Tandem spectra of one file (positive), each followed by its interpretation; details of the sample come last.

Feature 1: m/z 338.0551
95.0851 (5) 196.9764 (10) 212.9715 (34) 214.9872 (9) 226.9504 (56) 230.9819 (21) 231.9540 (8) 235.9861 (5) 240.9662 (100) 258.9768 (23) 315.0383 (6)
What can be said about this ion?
Reads as inorganic or metal-containing ion. RT = 0.5 min

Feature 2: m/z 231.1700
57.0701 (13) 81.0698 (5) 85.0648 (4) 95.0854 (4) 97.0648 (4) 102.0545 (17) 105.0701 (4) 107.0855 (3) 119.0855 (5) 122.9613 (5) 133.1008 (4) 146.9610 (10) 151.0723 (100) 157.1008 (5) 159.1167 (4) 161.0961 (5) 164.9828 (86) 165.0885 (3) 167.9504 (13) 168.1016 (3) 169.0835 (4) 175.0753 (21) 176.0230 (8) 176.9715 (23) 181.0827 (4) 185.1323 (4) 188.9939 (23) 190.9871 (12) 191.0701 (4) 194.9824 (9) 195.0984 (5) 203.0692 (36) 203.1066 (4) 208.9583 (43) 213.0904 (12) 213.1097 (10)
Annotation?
Composition C11H23N2O3+; not identified further. A better scan would help confirm this. Much of the strong signal is not assigned to this ion. RT = 0.5 min

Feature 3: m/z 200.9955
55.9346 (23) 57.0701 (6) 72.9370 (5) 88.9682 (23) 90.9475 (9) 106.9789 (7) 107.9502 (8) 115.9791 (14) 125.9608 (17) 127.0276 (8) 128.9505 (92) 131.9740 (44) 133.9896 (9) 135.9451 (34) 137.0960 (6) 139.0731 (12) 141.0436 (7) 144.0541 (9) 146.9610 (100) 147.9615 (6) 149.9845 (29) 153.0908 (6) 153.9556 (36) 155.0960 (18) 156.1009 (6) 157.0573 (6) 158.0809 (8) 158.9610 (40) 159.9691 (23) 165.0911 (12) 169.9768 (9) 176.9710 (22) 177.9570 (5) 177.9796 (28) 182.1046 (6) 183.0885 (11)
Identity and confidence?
Reads as inorganic or metal-containing ion. RT = 0.5 min

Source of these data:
Mass spectrometer: Q Exactive
Study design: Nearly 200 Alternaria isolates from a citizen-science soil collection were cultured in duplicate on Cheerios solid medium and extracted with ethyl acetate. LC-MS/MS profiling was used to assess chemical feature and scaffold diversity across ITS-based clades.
Run type: standard
Extract: ethyl acetate
Method: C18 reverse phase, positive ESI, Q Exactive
Material: altertoxin II
Project: Chemical and Genetic Fungal Diversity
Keywords: LCMS, ALTERNARIA
